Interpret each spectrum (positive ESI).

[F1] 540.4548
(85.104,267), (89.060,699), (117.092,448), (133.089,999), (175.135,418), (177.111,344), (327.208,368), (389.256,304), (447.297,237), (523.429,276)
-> Neutral losses: NH3 to 523.429. By mass alone: 89.060 C4H9O2+. No formula scored well. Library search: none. tR 475 s.

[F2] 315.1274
(105.035,419) C7H5O+, (149.062,999) C9H9O2+, (150.065,130)
-> [M+H]+ of C18H18O5; probably Diethylene glycol dibenzoate, O=C(OCCOCCOC(=O)c1ccccc1)c1ccccc1 or a near isomer. tR 475 s.
Chance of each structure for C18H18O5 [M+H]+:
45% Diethylene glycol dibenzoate, O=C(OCCOCCOC(=O)c1ccccc1)c1ccccc1
55% something else

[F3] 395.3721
(81.072,230) C6H9+, (95.087,320) C7H11+, (109.103,231) C8H13+, (131.087,323) C10H11+, (133.103,534) C10H13+, (145.103,999) C11H13+, (147.118,468) C11H15+, (159.119,983), (173.135,247), (395.372,693) C29H47+ (precursor)
-> Best ion formula, uncertain: C29H47+. This scan alone may not settle the call. tR 476 s.

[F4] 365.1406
(105.035,54) C7H5O+, (243.100,47), (365.140,999) C20H22NaO5+ (precursor)
-> Ion C20H22NaO5+, likely [M+Na]+ of C20H22O5; structure open. This scan alone may not settle the call. tR 477 s.
Chance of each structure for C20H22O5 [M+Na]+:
18% Di(propylene glycol) dibenzoate, CC(COCC(C)OC(=O)c1ccccc1)OC(=O)c1ccccc1
14% 2-(2-benzoyloxypropoxy)propyl benzoate, CC(COC(=O)c1ccccc1)OCC(C)OC(=O)c1ccccc1
6% 1-(1-benzoyloxypropoxy)propyl benzoate, CCC(OC(=O)c1ccccc1)OC(CC)OC(=O)c1ccccc1
3% 3-(3-benzoyloxypropoxy)propyl benzoate, O=C(OCCCOCCCOC(=O)c1ccccc1)c1ccccc1
59% something else

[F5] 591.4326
(411.367,999) C29H47O+, (412.370,310), (413.374,46), (589.436,221)
-> Ion C35H59O7+, likely [M+H]+ of C35H58O7; structure open. This scan alone may not settle the call. tR 479 s.
Chance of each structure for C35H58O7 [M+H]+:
34% CCC(CCC(C)C1CCC2C3C(=O)C=C4CC(OC5OC(CO)C(O)C(O)C5O)CCC4(C)C3CCC12C)C(C)C
66% something else

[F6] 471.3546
(113.026,123), (147.121,136), (161.134,133) C12H17+, (369.319,125) C26H41O+, (370.327,109), (411.333,426) C27H43N2O+ (C2H4O2 lost), (412.337,153), (437.344,109), (453.341,114), (471.362,999) C29H47N2O3+ (precursor)
-> Best ion formula, uncertain: C29H47N2O3+. This scan alone may not settle the call. tR 483 s.

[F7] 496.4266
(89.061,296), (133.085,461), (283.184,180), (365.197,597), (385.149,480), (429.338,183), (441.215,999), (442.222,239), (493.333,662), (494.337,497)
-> Best ion formula, uncertain: C26H58NO7+. This scan alone may not settle the call. Much of the strong signal is not assigned to this ion. tR 487 s.

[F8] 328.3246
(62.063,171), (81.071,111) C6H9+, (85.100,127) C6H13+, (95.086,173) C7H11+, (105.035,119), (109.104,109), (149.061,280), (310.314,999) C20H40NO+ (H2O lost), (311.299,739), (312.306,137)
-> Tentatively NAE 18:0, CCCCCCCCCCCCCCCCCC(=O)NCCO or a related isomer (C20H41NO2, [M+H]+). tR 492 s.
Chance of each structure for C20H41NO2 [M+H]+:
37% NAE 18:0, CCCCCCCCCCCCCCCCCC(=O)NCCO
63% something else

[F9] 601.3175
(179.070,130), (259.036,153), (315.100,388), (316.103,57), (471.180,99) C20H33NaO9P+, (499.248,107), (501.262,50), (527.242,150) C24H41NaO9P+ (C4H10O lost), (545.254,163) C24H43NaO10P+ (C4H8 lost), (601.318,999) C28H51NaO10P+ (precursor)
-> Ion C28H51NaO10P+, likely [M+Na]+ of C28H51O10P; structure open. This scan alone may not settle the call. tR 493 s.

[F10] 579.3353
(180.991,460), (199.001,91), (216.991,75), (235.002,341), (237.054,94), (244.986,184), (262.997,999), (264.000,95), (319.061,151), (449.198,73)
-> Best ion formula, uncertain: C28H52O10P+. This scan alone may not settle the call. tR 494 s.

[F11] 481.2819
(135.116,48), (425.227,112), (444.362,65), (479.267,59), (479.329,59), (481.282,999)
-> Best ion formula, uncertain: C32H37N2O2+. This scan alone may not settle the call. tR 496 s.

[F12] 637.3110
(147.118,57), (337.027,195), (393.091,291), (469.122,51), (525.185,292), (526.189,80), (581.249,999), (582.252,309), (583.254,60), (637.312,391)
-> Neutral losses: C4H8 to 581.249. Formula candidates: C29H49O15+ (score 0.10, explains 95%). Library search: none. tR 498 s.

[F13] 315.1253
(105.035,369) C7H5O+, (149.061,999) C9H9O2+, (150.065,106)
-> [M+H]+ of C18H18O5; probably Diethylene glycol dibenzoate, O=C(OCCOCCOC(=O)c1ccccc1)c1ccccc1 or a near isomer. tR 507 s.
Chance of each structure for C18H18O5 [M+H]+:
45% Diethylene glycol dibenzoate, O=C(OCCOCCOC(=O)c1ccccc1)c1ccccc1
55% something else

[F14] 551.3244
(223.068,117) C14H8FN2+, (299.067,131) C20H11O3+, (355.073,123), (449.255,66) C31H33N2O+, (477.248,103) C30H34FO4+ (C3H10N2 lost), (495.270,88) C29H36FN2O4+ (C4H8 lost), (519.308,75), (549.312,116), (549.370,130), (551.324,999) C33H44FN2O4+ (precursor)
-> Best ion formula, uncertain: C33H44FN2O4+. This scan alone may not settle the call. tR 509 s.
Chance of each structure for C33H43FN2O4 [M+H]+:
27% Cc1nc2c(cc(C3CCC(C)(C)CC3)n2C)c(-c2cc(F)c3c(c2C)CCCO3)c1C(OC(C)(C)C)C(=O)O
73% something else

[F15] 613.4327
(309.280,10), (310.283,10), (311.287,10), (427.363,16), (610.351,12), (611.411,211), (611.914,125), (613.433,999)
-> Best ion formula, uncertain: C32H62NaO9+. This ion alone may not settle the call. tR 512 s.

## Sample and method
Sample origin: Homo sapiens
Instrument: maXis
Preparation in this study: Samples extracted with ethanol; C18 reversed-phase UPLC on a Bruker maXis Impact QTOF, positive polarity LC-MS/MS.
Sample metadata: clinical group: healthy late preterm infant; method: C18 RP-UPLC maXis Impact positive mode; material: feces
